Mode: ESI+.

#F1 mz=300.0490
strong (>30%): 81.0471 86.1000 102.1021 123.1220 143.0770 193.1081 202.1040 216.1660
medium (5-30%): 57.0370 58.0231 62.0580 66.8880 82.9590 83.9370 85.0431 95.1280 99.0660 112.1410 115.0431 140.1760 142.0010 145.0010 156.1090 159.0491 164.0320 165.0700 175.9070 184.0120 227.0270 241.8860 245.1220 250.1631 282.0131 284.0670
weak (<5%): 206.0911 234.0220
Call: Formula: undetermined. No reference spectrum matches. RT = 4.9 min

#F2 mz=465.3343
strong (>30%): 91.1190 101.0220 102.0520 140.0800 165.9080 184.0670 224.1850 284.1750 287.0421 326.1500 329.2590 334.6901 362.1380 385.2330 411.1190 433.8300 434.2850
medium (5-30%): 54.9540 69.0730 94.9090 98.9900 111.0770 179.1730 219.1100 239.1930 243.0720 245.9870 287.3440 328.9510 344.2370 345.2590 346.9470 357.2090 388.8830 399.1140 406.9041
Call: Ion formula probably C26H50KO4+. This ion alone may not settle the call. Some main peaks are unassigned, so the spectrum may be mixed. RT = 4.9 min

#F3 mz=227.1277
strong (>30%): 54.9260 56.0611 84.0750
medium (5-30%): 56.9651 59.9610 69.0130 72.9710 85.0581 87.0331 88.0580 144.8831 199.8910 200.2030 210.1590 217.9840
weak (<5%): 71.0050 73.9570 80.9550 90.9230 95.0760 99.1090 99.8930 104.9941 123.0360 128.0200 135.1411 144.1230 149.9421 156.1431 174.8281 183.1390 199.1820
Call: The ion is C12H19O4+. A better scan would help confirm this. Some main peaks are unassigned, so the spectrum may be mixed. RT = 4.9 min

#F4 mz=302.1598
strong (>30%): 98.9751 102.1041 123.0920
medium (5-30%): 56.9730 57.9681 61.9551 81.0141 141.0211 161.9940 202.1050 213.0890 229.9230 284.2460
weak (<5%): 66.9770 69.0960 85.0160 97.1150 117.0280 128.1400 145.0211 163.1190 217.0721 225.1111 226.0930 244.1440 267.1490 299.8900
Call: The ion is C14H24NO6+. A better scan would help confirm this. RT = 4.9 min

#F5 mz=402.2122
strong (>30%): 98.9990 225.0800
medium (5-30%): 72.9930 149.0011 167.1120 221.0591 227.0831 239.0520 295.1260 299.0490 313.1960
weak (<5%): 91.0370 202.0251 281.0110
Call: Reads as siloxane background ion. A better scan would help confirm this. Confidence 0.93. RT = 4.9 min

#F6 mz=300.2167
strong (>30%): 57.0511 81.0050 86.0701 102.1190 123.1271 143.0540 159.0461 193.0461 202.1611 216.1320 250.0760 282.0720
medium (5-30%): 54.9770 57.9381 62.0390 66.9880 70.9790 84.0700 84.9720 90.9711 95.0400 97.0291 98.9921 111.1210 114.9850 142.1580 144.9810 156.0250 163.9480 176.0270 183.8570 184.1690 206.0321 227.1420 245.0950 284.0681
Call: Ion formula probably C16H30NO4+. A better scan would help confirm this. Some main peaks are unassigned, so the spectrum may be mixed. RT = 4.9 min

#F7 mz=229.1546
strong (>30%): 69.0160 100.0171
medium (5-30%): 54.9431 57.0230 83.0281 88.0590 95.0490 [C6H7O+] 97.0390 [C4H5N2O+] 108.0240 114.1540 115.0490 [C4H7N2O2+] 150.8831
weak (<5%): 55.9510 66.9180 69.8821 70.9980 74.0351 81.0230 83.9980 92.9851 99.1271 101.0150 105.0380 110.9880 119.0830 129.1720 142.0380 158.9090 169.0231 183.1550 201.1290 210.9200 211.2200
Call: Ion formula probably C11H21N2O3+. A better scan would help confirm this. Confidence 0.79. RT = 4.9 min

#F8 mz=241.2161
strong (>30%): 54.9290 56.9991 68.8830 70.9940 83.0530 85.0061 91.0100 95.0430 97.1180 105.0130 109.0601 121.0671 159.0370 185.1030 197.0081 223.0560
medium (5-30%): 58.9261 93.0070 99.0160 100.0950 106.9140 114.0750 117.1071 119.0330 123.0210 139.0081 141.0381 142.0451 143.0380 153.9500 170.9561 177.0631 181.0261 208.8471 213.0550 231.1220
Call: Ion formula probably C15H29O2+. Some main peaks are unassigned, so the spectrum may be mixed. RT = 4.9 min

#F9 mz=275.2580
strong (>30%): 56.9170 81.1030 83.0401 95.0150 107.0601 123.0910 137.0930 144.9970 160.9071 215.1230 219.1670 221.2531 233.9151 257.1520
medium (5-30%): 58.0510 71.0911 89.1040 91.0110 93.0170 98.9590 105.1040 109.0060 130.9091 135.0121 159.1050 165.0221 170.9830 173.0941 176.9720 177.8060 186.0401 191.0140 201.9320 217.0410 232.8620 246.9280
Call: Formula: undetermined. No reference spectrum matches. RT = 4.9 min

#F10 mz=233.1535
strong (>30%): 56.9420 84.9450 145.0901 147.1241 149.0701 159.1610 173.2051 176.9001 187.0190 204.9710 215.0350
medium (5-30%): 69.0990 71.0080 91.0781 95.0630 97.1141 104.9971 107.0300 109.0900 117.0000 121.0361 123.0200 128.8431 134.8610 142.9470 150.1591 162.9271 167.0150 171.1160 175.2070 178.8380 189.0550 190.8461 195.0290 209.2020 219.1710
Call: Ion formula probably C15H21O2+. Some main peaks are unassigned, so the spectrum may be mixed. RT = 4.9 min

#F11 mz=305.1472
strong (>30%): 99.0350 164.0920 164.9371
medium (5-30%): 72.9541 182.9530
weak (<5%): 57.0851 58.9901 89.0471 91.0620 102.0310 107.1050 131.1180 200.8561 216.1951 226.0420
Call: The ion is C14H22N2NaO4+. A better scan would help confirm this. Some main peaks are unassigned, so the spectrum may be mixed. RT = 4.9 min

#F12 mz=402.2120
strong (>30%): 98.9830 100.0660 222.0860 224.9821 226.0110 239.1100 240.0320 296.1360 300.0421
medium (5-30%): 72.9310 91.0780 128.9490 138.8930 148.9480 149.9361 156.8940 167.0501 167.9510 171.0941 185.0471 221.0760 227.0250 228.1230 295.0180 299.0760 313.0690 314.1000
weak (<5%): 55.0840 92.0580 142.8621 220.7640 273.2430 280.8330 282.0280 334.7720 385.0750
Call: Reads as siloxane background ion. A better scan would help confirm this. Confidence 0.93. RT = 4.9 min

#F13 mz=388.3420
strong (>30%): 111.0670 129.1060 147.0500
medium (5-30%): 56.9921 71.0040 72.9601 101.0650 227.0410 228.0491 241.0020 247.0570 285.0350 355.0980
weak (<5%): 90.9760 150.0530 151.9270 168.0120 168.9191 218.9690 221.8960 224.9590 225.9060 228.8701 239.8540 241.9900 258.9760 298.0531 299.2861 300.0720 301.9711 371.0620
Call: Ion formula probably C22H46NO4+. A better scan would help confirm this. Some main peaks are unassigned, so the spectrum may be mixed. RT = 4.9 min

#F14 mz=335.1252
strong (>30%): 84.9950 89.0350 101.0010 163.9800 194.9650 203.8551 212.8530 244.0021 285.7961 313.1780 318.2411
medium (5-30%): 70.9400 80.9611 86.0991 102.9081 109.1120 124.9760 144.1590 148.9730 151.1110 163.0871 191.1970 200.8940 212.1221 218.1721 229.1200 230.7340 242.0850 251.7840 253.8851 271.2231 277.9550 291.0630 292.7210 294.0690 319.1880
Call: Formula: undetermined. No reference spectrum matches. RT = 4.9 min

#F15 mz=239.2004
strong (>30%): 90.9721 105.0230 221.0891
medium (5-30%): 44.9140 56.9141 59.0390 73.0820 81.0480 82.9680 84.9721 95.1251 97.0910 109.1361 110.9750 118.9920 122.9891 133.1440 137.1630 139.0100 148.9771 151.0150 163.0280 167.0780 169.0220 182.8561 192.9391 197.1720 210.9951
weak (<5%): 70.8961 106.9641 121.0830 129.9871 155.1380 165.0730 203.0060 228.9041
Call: Ion formula probably C15H27O2+. Some main peaks are unassigned, so the spectrum may be mixed. RT = 4.9 min

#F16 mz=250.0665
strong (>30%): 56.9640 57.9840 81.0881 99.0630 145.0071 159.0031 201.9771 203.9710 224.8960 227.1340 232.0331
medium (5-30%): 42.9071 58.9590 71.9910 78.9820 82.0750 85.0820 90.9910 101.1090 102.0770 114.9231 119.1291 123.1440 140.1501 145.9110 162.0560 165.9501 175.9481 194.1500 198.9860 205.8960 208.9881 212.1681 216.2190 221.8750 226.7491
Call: Mass differences fit C3H9NO2 to 159.0031. Formula: undetermined. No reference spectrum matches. RT = 4.9 min

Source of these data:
Source: Homo sapiens
Mass spectrometer: Orbitrap Eclipse
Sample: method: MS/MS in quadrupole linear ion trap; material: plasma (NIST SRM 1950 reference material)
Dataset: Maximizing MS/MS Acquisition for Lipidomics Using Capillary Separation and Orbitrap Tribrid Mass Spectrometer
Tags: lipidomics, nanoLC, tribrid instrument
